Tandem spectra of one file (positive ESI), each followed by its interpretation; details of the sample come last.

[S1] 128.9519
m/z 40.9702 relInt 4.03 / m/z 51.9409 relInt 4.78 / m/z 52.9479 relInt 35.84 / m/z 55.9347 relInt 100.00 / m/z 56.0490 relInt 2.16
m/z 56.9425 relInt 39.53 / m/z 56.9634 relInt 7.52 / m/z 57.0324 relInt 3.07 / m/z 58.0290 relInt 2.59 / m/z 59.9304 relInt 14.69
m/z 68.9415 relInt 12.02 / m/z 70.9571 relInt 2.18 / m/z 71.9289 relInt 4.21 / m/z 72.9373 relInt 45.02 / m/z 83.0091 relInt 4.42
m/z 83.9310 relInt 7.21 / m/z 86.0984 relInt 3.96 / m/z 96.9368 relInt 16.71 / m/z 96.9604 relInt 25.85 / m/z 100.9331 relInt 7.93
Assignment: Reads as inorganic or metal-containing ion. Confidence 0.80. RT 13.9 min.

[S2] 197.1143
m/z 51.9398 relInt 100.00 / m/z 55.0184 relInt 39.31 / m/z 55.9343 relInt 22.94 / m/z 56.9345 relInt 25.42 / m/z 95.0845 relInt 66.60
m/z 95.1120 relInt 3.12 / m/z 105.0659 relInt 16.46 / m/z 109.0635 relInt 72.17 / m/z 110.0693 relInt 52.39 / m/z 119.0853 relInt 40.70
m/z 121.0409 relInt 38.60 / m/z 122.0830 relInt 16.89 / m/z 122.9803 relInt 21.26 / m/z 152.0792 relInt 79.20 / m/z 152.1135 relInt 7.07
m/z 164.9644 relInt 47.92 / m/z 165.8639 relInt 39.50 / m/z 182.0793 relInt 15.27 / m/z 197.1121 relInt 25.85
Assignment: Neutral losses: C2H5NO2 to 122.0830. Low-mass fragments fit 95.0845 C7H11+. RT 13.4 min.

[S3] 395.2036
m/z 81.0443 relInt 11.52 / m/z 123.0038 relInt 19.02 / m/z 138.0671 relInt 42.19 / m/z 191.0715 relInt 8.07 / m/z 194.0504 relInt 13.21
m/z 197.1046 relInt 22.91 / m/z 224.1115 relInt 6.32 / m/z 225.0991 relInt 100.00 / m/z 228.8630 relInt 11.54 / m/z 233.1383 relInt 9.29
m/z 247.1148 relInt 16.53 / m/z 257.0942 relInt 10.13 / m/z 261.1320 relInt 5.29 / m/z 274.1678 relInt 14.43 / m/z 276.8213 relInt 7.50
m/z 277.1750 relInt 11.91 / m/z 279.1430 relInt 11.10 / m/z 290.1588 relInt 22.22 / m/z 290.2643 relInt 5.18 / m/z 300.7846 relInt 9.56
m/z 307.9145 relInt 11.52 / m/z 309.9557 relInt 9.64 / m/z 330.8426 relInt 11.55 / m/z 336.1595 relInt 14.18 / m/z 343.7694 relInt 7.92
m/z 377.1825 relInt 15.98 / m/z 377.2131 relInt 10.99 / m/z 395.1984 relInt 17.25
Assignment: Best ion formula, uncertain: C17H27N6O5+. A better scan would help confirm this. Confidence 0.86. RT 13.5 min.
Peaks: m/z 81.0443 C4H5N2+; m/z 138.0671 C8H10O2+•; m/z 197.1046 C10H15NO3+•; m/z 225.0991 C11H15NO4+•; m/z 247.1148 C7H15N6O4+ loss of C10H12O; m/z 279.1430 C13H19N4O3+ loss of C4H8N2O2; m/z 395.1984 C17H27N6O5+ precursor

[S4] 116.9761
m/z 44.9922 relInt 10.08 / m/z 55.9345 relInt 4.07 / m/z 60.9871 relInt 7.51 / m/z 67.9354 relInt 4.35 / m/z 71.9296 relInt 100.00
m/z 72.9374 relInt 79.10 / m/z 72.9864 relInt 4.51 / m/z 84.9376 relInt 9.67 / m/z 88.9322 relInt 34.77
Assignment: Reads as inorganic or metal-containing ion. Confidence 0.80. RT 14.0 min.

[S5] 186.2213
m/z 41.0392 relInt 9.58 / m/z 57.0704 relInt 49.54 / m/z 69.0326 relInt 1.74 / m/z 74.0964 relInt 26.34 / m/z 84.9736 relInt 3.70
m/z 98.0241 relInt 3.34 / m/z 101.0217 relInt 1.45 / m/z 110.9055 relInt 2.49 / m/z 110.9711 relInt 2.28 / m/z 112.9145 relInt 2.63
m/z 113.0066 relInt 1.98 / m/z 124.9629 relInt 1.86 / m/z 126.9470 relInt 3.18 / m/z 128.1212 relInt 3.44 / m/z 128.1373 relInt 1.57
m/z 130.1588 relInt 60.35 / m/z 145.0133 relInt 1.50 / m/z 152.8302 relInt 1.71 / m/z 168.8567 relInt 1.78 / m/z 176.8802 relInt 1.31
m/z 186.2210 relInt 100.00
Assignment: Best ion formula, uncertain: C12H28N+. This spectrum alone may not be enough to confirm it. Confidence 0.71. RT 14.0 min.
Peaks: m/z 41.0392 C3H5+ loss of C9H23N; m/z 57.0704 C4H9+ loss of C8H19N; m/z 74.0964 C4H12N+ loss of C8H16; m/z 130.1588 C8H20N+ loss of C4H8; m/z 186.2210 C12H28N+ precursor

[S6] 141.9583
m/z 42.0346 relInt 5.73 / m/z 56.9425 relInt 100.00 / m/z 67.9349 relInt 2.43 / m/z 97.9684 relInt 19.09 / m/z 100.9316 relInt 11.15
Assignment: Reads as inorganic or metal-containing ion. Confidence 0.80. RT 13.9 min.

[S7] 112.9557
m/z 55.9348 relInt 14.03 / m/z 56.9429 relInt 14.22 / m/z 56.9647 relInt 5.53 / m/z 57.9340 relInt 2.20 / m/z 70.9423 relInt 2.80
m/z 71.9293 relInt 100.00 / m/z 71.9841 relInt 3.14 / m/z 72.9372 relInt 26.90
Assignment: Reads as inorganic or metal-containing ion. Confidence 0.80. RT 13.7 min.

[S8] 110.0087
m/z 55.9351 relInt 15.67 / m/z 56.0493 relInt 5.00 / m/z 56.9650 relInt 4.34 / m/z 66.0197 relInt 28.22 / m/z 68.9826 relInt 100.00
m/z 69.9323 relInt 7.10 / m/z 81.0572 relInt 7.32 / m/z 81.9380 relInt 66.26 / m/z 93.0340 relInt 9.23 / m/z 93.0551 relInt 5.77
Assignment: Reads as inorganic or metal-containing ion. Confidence 0.80. RT 13.7 min.

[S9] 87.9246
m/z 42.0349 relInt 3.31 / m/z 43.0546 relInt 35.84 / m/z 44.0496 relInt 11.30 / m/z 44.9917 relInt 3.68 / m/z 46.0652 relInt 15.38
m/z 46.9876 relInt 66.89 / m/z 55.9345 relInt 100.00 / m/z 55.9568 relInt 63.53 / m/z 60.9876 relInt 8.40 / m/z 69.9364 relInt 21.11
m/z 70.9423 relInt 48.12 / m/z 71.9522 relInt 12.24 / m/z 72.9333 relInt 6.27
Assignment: Reads as inorganic or metal-containing ion. Confidence 0.80. RT 13.7 min.

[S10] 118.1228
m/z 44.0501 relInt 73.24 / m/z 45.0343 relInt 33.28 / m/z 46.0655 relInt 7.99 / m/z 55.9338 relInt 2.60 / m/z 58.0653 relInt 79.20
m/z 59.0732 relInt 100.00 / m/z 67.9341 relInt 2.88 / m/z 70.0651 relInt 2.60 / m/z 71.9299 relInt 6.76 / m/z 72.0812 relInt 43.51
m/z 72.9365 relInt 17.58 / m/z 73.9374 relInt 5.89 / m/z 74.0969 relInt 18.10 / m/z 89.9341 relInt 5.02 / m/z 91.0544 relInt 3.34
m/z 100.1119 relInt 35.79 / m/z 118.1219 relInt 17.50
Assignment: [M+H]+ of C6H15NO, probably N,N-Diethylethanolamine, CCN(CC)CCO. Confidence 0.80. RT 13.7 min.
Peaks: m/z 44.0501 C2H6N+ loss of C4H10O; m/z 45.0343 C2H5O+ loss of C4H11N; m/z 46.0655 C2H8N+ loss of C4H8O; m/z 58.0653 C3H8N+ loss of C3H8O; m/z 72.0812 C4H10N+ loss of C2H6O; m/z 74.0969 C4H12N+ loss of C2H4O; m/z 100.1119 C6H14N+ loss of H2O; m/z 118.1219 C6H16NO+ precursor
Chance of each structure for C6H15NO [M+H]+: N,N-Diethylethanolamine, CCN(CC)CCO, p=80%; other, p=20%

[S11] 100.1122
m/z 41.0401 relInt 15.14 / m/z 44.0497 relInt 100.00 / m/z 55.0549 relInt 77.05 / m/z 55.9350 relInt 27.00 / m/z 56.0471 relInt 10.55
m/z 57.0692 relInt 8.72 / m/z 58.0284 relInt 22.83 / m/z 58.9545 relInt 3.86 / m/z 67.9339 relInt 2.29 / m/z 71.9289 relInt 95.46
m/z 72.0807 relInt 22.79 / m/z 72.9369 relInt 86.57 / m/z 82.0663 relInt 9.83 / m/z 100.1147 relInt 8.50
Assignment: Likely formula C6H13N ([M+H]+, ion C6H14N+). RT 13.4 min.

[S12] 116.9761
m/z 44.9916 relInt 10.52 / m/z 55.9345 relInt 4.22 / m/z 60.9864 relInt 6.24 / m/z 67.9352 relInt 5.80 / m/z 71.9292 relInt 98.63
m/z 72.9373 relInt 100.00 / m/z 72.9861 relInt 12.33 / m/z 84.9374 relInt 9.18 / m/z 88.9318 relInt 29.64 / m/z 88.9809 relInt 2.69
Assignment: Reads as inorganic or metal-containing ion. Confidence 0.80. RT 13.4 min.

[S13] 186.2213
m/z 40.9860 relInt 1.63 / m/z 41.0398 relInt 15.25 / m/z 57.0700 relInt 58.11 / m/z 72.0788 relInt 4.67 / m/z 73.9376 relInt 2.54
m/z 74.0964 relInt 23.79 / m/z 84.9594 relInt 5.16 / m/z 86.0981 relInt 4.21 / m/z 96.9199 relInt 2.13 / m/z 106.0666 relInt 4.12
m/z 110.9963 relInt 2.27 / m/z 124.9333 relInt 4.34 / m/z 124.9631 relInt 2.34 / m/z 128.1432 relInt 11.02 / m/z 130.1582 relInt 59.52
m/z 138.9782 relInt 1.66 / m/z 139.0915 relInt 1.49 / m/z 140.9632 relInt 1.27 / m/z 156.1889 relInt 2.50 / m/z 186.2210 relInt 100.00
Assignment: Best ion formula, uncertain: C12H28N+. This spectrum alone may not be enough to confirm it. Confidence 0.84. RT 13.4 min.
Peaks: m/z 57.0700 C4H9+ loss of C8H19N; m/z 74.0964 C4H12N+ loss of C8H16; m/z 128.1432 C8H18N+ loss of C4H10; m/z 130.1582 C8H20N+ loss of C4H8; m/z 186.2210 C12H28N+ precursor

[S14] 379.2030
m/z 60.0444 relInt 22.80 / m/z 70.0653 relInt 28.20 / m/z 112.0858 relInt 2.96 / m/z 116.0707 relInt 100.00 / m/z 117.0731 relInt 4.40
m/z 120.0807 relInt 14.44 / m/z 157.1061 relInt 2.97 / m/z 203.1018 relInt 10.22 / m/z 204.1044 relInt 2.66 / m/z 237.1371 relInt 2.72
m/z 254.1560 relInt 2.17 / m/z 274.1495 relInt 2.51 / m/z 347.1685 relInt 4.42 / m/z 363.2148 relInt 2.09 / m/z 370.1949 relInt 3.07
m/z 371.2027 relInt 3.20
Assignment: Low-mass fragments fit 120.0807 C8H10N+, 116.0707 C5H10NO2+, 70.0653 C4H8N+, 60.0444 C2H6NO+. Possible markers: 70.0653 (proline immonium). RT 14.3 min.

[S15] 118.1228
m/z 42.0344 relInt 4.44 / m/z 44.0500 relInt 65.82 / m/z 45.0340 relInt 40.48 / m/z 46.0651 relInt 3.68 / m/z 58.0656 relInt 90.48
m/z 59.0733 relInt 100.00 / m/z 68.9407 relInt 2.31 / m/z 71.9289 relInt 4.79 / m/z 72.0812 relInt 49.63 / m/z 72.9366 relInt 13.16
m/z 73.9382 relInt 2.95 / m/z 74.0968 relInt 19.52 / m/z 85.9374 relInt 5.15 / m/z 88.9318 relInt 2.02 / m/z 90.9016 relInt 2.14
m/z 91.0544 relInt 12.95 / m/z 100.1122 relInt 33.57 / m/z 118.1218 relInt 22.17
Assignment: [M+H]+ of C6H15NO, probably N,N-Diethylethanolamine, CCN(CC)CCO. Class: Organonitrogen compounds. Confidence 0.80. RT 14.2 min.
Peaks: m/z 42.0344 C2H4N+ loss of C4H12O; m/z 44.0500 C2H6N+ loss of C4H10O; m/z 45.0340 C2H5O+ loss of C4H11N; m/z 58.0656 C3H8N+ loss of C3H8O; m/z 72.0812 C4H10N+ loss of C2H6O; m/z 74.0968 C4H12N+ loss of C2H4O; m/z 100.1122 C6H14N+ loss of H2O; m/z 118.1218 C6H16NO+ precursor
Chance of each structure for C6H15NO [M+H]+: N,N-Diethylethanolamine, CCN(CC)CCO, p=80%; other, p=20%

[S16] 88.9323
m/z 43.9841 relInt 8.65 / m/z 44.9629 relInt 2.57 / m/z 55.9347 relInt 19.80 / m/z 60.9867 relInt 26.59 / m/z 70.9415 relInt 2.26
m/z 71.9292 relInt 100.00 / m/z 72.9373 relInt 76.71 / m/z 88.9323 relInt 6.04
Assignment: Reads as inorganic or metal-containing ion. Confidence 0.80. RT 14.1 min.

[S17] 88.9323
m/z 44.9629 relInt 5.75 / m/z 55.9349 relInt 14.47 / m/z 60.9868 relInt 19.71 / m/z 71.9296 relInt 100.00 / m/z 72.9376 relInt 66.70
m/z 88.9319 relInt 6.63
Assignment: Reads as inorganic or metal-containing ion. Confidence 0.80. RT 13.5 min.

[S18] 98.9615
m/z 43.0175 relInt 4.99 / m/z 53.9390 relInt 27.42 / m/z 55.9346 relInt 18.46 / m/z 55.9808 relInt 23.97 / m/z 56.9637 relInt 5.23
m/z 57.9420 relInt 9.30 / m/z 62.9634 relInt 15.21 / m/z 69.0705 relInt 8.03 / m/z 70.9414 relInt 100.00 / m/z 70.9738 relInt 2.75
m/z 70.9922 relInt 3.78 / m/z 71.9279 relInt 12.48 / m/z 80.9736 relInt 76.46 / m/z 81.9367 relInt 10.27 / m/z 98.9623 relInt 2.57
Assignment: Reads as inorganic or metal-containing ion. Confidence 0.80. RT 13.6 min.

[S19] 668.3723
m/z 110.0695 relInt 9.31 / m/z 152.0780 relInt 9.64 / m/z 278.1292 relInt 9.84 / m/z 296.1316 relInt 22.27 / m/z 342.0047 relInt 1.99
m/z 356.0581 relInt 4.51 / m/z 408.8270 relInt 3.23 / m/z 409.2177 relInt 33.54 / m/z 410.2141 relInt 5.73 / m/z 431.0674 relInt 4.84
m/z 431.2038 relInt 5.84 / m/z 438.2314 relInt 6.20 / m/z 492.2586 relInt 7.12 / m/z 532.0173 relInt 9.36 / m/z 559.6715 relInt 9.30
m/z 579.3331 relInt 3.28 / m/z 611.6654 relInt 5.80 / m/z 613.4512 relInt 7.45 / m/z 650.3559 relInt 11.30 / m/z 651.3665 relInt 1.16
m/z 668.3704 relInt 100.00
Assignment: Best ion formula, uncertain: C29H50N9O9+. A better scan would help confirm this. Confidence 0.63. RT 13.9 min.
Peaks: m/z 278.1292 C17H16N3O+; m/z 296.1316 C7H18N7O6+; m/z 356.0581 C10H10N7O8+; m/z 668.3704 C29H50N9O9+ precursor

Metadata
Sample origin: Homo sapiens
Mass spectrometer: 6545 Q-TOF LC/MS
Study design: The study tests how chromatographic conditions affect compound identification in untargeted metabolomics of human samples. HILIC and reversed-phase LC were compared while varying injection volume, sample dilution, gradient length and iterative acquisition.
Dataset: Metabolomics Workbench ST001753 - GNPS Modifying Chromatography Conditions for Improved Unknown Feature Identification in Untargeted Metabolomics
